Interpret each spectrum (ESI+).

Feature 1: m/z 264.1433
strong (>30%): 122.071 200.128 [C10H18NO3+ (CH2O2 + H2O lost)] 246.133 [C11H20NO5+ (H2O lost)] 228.123 [C11H18NO4+ (2 H2O lost)]
medium (5-30%): 144.048 86.096 [C5H12N+] 158.996 218.138 [C10H20NO4+ (CH2O2 lost)] 98.975 182.118 [C10H16NO2+ (CH6O4 lost)] 177.007 162.991 131.058 144.981 116.986 201.132 247.136 134.033 229.126 70.065 [C4H8N+]
weak (<5%): 88.039 [C3H6NO2+] 116.071 [C5H10NO2+] 132.102 [C6H14NO2+] 98.096 [C6H12N+] 114.055 [C5H8NO2+] 205.002 123.075 164.107
Assignment: Likely formula C11H21NO6 ([M+H]+, ion C11H22NO6+). Likely class: Carboxylic acids and derivatives. This scan alone may not settle the call. (p = 0.90). Elutes at 24 s.
Structure candidates for C11H21NO6 [M+H]+, most likely first: 0.17 CC(C)CC(NCC(=O)C(O)C(O)CO)C(=O)O; 0.05 CC(C)CC(NCC1(O)OCC(O)C1O)C(=O)O (in silico); 0.78 not listed

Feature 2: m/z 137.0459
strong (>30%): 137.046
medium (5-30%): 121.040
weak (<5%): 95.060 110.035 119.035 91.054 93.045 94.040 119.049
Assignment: Likely formula C5H4N4O ([M+H]+, ion C5H5N4O+). Elutes at 25 s.

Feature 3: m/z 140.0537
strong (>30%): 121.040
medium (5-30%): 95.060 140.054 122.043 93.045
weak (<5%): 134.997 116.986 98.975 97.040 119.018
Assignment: Likely Urocanic acid, O=C(O)C=Cc1cnc[nH]1 (C6H6N2O2, [M+H]+). Likely class: Azoles. What was isolated is the M+1 isotope of that ion. (p = 0.75). Elutes at 25 s.

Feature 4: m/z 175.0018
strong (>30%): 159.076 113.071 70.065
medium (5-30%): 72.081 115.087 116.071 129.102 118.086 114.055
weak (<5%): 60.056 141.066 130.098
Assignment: Composition C5H4KN4O+; not identified further. This ion alone may not settle the call. Much of the strong signal is not assigned to this ion. Elutes at 25 s.

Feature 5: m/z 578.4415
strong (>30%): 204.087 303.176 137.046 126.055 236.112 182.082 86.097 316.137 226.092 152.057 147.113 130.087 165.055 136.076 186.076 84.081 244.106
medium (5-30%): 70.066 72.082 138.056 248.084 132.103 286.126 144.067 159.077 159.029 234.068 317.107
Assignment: Small ions: 130.087 C6H12NO2+, 86.097 C5H12N+, 84.081 C5H10N+, 72.082 C4H10N+, 70.066 C4H8N+. Elutes at 26 s.

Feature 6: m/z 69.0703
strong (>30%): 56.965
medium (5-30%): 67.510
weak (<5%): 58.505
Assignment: Ion formula probably C5H9+. This ion alone may not settle the call. Much of the strong signal is not assigned to this ion. Elutes at 27 s.

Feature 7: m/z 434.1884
strong (>30%): 434.189 [precursor] 169.097 [C8H13N2O2+]
medium (5-30%): 72.081 [C4H10N+] 201.069 137.046 127.087 [C6H11N2O+] 323.156 [C12H27N4O2S2+] 70.065 [C4H8N+] 416.178 [C17H30N5O3S2+ (H2O lost)] 306.129 [C12H24N3O2S2+] 183.113 [C9H15N2O2+] 112.112 [C7H14N+] 257.197 [C12H25N4O2+]
weak (<5%): 240.170 [C12H22N3O2+] 86.096 [C5H12N+] 235.056 112.039 [C5H6NO2+] 272.142 [C12H22N3O2S+] 84.081 [C5H10N+] 392.178 [C15H30N5O3S2+ (C2H2O lost)] 159.059 [C6H11N2OS+] 151.086 [C8H11N2O+] 170.101 129.139 [C7H17N2+] 304.115 [C12H22N3O2S2+] 374.168 [C15H28N5O2S2+ (C2H4O2 lost)] 110.096 [C7H12N+] 266.099 [C9H20N3O2S2+]
Assignment: Likely formula C17H31N5O4S2 ([M+H]+, ion C17H32N5O4S2+). Likely class: Carboxylic acids and derivatives. (p = 0.86). Elutes at 29 s.

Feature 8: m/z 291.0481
strong (>30%): 175.002 86.096
medium (5-30%): 174.039 [C4H6N4O4+•] 159.028 291.047 [precursor] 72.081 [C4H10N+] 157.133 143.118 173.128 74.060 [C3H8NO+] 84.081 [C5H10N+] 176.006
weak (<5%): 176.999 173.092 159.076 [C6H11N2O3+] 145.097 70.065 [C4H8N+] 129.102 127.087 201.124 185.129 87.100 175.043 100.076 171.113 84.044 120.066 158.137
Assignment: [M+K]+ of C10H12N4O4; best candidate, uncertain: Deoxyinosine, O=c1[nH]cnc2c1ncn2C1CC(O)C(CO)O1. (p = 0.53). Elutes at 29 s.
Structure candidates for C10H12N4O4 [M+K]+, most likely first: 0.53 Deoxyinosine, O=c1[nH]cnc2c1ncn2C1CC(O)C(CO)O1; 0.47 not listed

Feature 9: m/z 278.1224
strong (>30%): 278.123 [precursor] 173.044 [C7H9O5+]
medium (5-30%): 73.029 [C3H5O2+] 155.034 84.081 [C5H10N+] 219.050 [C8H11O7+ (C3H9N lost)] 128.071 [C6H10NO2+] 70.065 [C4H8N+] 262.128 60.081 [C3H10N+] 113.023 [C5H5O3+] 120.081 [C8H10N+] 130.086 [C6H12NO2+] 86.096 [C5H12N+] 201.040 [C8H9O6+ (C3H11NO lost)] 225.123 150.058 72.081 [C4H10N+] 216.123 [C10H18NO4+ (CH2O3 lost)] 104.053 129.018 [C5H5O4+] 244.117 81.034 [C5H5O+] 260.149 84.044 [C4H6NO+] 133.032 214.144
weak (<5%): 118.086 [C5H12NO2+]
Assignment: Ion formula probably C11H20NO7+. (p = 0.53). Elutes at 30 s.
Structure candidates, most likely first: 0.30 C[N+](C)(C)CCOC(=O)CC(O)(CC(=O)O)C(=O)O as [M]+; 0.04 C[N+](C)(C)CCOC(=O)C(O)(CC(=O)O)CC(=O)O as [M+H]+; 0.04 C[N+](C)(C)CCOC(=O)CC(C(=O)O)C(O)C(=O)O as [M]+; 0.03 C[N+](C)(C)CCOC(=O)C(O)C(CC(=O)O)C(=O)O as [M]+; 0.59 not listed

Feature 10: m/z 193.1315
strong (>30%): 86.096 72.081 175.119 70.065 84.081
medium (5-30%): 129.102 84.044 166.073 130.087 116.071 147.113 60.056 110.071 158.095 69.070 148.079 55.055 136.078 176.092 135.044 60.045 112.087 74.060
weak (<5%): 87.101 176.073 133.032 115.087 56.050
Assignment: Small ions: 116.071 C5H10NO2+, 86.096 C5H12N+, 84.081 C5H10N+, 84.044 C4H6NO+, 74.060 C3H8NO+, 72.081 C4H10N+, 70.065 C4H8N+, 69.070 C5H9+, 60.045 C2H6NO+, 55.055 C4H7+. Elutes at 31 s.

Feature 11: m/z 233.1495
strong (>30%): 74.060 [C3H8NO+] 132.102 [C6H14NO2+]
medium (5-30%): 86.096 [C5H12N+] 187.144 [C9H19N2O2+ (CH2O2 lost)] 233.149 [precursor] 56.050 [C3H6N+] 101.071 [C4H9N2O+] 215.139 [C10H19N2O3+ (H2O lost)]
weak (<5%): 75.064 58.066 188.148 84.044 133.106 142.123 169.134 72.081 87.100 143.118
Assignment: Likely formula C10H20N2O4 ([M+H]+, ion C10H21N2O4+). Likely class: Carboxylic acids and derivatives. (p = 0.99). Elutes at 36 s.
Structure candidates for C10H20N2O4 [M+H]+, most likely first: 0.30 Threonylleucine, CC(C)CC(NC(=O)C(N)C(C)O)C(=O)O; 0.10 Thr-Ile, CCC(C)C(NC(=O)C(N)C(C)O)C(=O)O; 0.60 not listed

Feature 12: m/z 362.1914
strong (>30%): 86.096 [C5H12N+] 215.139 [C10H19N2O3+]
medium (5-30%): 187.144 [C9H19N2O2+] 120.066 [C4H10NO3+] 243.134 [C11H19N2O4+] 70.065 [C4H8N+] 102.055 [C4H8NO2+] 231.098 [C9H15N2O5+] 72.081 [C4H10N+] 197.129 [C10H17N2O2+] 84.044 [C4H6NO+] 213.087 [C9H13N2O4+] 87.100 74.060 [C3H8NO+] 84.081 [C5H10N+] 129.102 [C6H13N2O+] 104.107 [C5H14NO+]
weak (<5%): 216.142 130.087 [C6H12NO2+] 130.050 [C5H8NO3+] 147.113 [C6H15N2O2+] 148.061 [C5H10NO4+] 326.171 [C15H24N3O5+ (2 H2O lost)] 101.071 [C4H9N2O+] 132.102 185.092 201.124 88.039
Assignment: Tentatively Leu-Thr-Glu, CC(C)CC(N)C(=O)NC(C(=O)NC(CCC(=O)O)C(=O)O)C(C)O or a related isomer (C15H27N3O7, [M+H]+). Likely class: Polypeptides. (p = 0.51). Elutes at 39 s.
Structure candidates for C15H27N3O7 [M+H]+, most likely first: 0.09 Leu-Glu-Thr, CC(C)CC(N)C(=O)NC(CCC(=O)O)C(=O)NC(C(=O)O)C(C)O; 0.05 Ile-Glu-Thr, CCC(C)C(N)C(=O)NC(CCC(=O)O)C(=O)NC(C(=O)O)C(C)O; 0.04 Leu-Thr-Glu, CC(C)CC(N)C(=O)NC(C(=O)NC(CCC(=O)O)C(=O)O)C(C)O; 0.82 not listed

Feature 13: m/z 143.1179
strong (>30%): 86.096 [C5H12N+ (C2H3NO lost)] 84.960
medium (5-30%): 100.076 [C5H10NO+ (C2H5N lost)] 99.044 75.056 [C2H7N2O+ (C5H8 lost)] 72.081 [C4H10N+ (C3H5NO lost)] 69.070 [C5H9+ (C2H6N2O lost)] 98.096 [C6H12N+ (CH3NO lost)] 102.970 122.019 85.029 87.100 98.060 [C5H8NO+ (C2H7N lost)]
weak (<5%): 70.065 [C4H8N+ (C3H7NO lost)] 84.081 [C5H10N+ (C2H5NO lost)] 143.118 [precursor] 55.018 [C3H3O+ (C4H12N2 lost)] 84.045 120.981 71.049 110.071 127.039 126.091 55.055 126.037 97.028 56.965
Assignment: Ion formula probably C7H15N2O+. (p = 0.81). Elutes at 40 s.

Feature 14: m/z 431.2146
strong (>30%): 86.096 [C5H12N+] 70.065 [C4H8N+] 152.082 [C7H10N3O+] 72.081 [C4H10N+] 215.139 [C10H19N2O3+] 311.171 110.071 [C5H8N3+]
medium (5-30%): 186.109 395.193 [C18H27N4O6+ (2 H2O lost)] 102.055 [C4H8NO2+] 143.120 229.118 [C10H17N2O4+] 242.100 187.072 [C7H11N2O4+] 269.160 129.102 [C6H13N2O+] 217.122 [C14H17O2+] 84.044 [C4H6NO+] 187.108 [C8H15N2O3+] 201.124 [C9H17N2O3+] 189.124 [C8H17N2O3+] 293.160 101.071 [C4H9N2O+] 84.081 [C5H10N+] 147.113 [C6H15N2O2+] 141.066 [C6H9N2O2+] 173.092 [C7H13N2O3+] 159.076 [C6H11N2O3+]
Assignment: Likely formula C18H30N4O8 ([M+H]+, ion C18H31N4O8+). This scan alone may not settle the call. (p = 0.72). Elutes at 40 s.

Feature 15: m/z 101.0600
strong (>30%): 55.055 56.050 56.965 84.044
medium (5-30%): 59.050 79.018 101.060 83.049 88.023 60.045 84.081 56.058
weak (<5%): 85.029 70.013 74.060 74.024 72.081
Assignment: Likely formula C5H8O2 ([M+H]+, ion C5H9O2+). Elutes at 41 s.

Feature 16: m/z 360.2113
strong (>30%): 86.096 [C5H12N+] 185.165 [C10H21N2O+]
medium (5-30%): 72.081 [C4H10N+] 70.065 [C4H8N+] 213.160 [C11H21N2O2+] 215.139 [C10H19N2O3+] 148.060 [C5H10NO4+] 187.144 [C9H19N2O2+] 120.066 [C4H10NO3+] 129.102 [C6H13N2O+] 84.081 [C5H10N+] 87.055 [C3H7N2O+] 102.055 [C4H8NO2+] 230.077 [C8H12N3O5+] 243.134 [C11H19N2O4+]
weak (<5%): 147.113 [C6H15N2O2+] 84.044 [C4H6NO+] 88.039 [C3H6NO2+] 186.169 130.050 [C5H8NO3+] 247.131 [C10H19N2O5+] 87.100 185.056 [C7H9N2O4+] 143.118 130.086 184.072 132.102 74.060
Assignment: Likely formula C16H29N3O6 ([M+H]+, ion C16H30N3O6+). This scan alone may not settle the call. (p = 0.86). Elutes at 42 s.
Structure candidates for C16H29N3O6 [M+H]+, most likely first: 0.05 Val-Ile-Glu, CCC(C)C(NC(=O)C(N)C(C)C)C(=O)NC(CCC(=O)O)C(=O)O; 0.04 Leu-Val-Glu, CC(C)CC(N)C(=O)NC(C(=O)NC(CCC(=O)O)C(=O)O)C(C)C; 0.03 Ile-Val-Glu, CCC(C)C(N)C(=O)NC(C(=O)NC(CCC(=O)O)C(=O)O)C(C)C; 0.88 not listed

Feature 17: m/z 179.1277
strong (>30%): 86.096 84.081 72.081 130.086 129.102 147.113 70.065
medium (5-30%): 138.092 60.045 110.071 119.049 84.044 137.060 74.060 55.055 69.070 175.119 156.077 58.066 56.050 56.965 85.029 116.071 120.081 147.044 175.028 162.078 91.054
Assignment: Small ions: 120.081 C8H10N+, 86.096 C5H12N+, 84.081 C5H10N+, 72.081 C4H10N+, 70.065 C4H8N+, 58.066 C3H8N+, 56.050 C3H6N+. Elutes at 42 s.

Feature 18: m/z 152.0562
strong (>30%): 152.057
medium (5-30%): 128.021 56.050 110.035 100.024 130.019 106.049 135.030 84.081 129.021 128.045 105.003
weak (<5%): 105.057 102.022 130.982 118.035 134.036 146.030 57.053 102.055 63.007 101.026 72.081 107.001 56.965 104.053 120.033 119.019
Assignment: Composition C5H6N5O+; not identified further. Elutes at 42 s.

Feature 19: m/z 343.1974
strong (>30%): 70.065 [C4H8N+] 231.097 [C9H15N2O5+] 86.097 [C5H12N+]
medium (5-30%): 72.081 [C4H10N+] 215.139 [C10H19N2O3+] 118.086 [C5H12NO2+] 116.071 [C5H10NO2+] 181.097 [C9H13N2O2+] 112.051 [C4H6N3O+] 209.092 [C10H13N2O3+] 129.102 [C6H13N2O+] 183.113 [C9H15N2O2+] 84.081 [C5H10N+] 183.149 [C10H19N2O+] 230.113 [C9H16N3O4+] 110.072 [C5H8N3+] 84.044 [C4H6NO+] 326.129 228.134 [C10H18N3O3+] 182.129 [C9H16N3O+] 187.108 [C8H15N2O3+] 211.147
weak (<5%): 199.108 [C9H15N2O3+] 227.103 [C10H15N2O4+] 185.165 [C10H21N2O+] 229.122 147.113 71.069
Assignment: Tentatively Leu-Asn-Pro, CC(C)CC(N)C(=O)NC(CC(N)=O)C(=O)N1CCCC1C(=O)O or a related isomer (C15H26N4O5, [M+H]+). (p = 0.52). Elutes at 42 s.
Structure candidates for C15H26N4O5 [M+H]+, most likely first: 0.12 Leu-Asn-Pro, CC(C)CC(N)C(=O)NC(CC(N)=O)C(=O)N1CCCC1C(=O)O; 0.06 Ile-Asn-Pro, CCC(C)C(N)C(=O)NC(CC(N)=O)C(=O)N1CCCC1C(=O)O; 0.82 not listed

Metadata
Organism or sample type: Mus musculus
Instrument: Q Exactive
Genotype: Ldlr knockout
Method: RPLC positive mode Q Exactive
Health: healthy
Medium: high-fat diet
Treatment: air (control)
Time: age 13 weeks
Material: feces
Title: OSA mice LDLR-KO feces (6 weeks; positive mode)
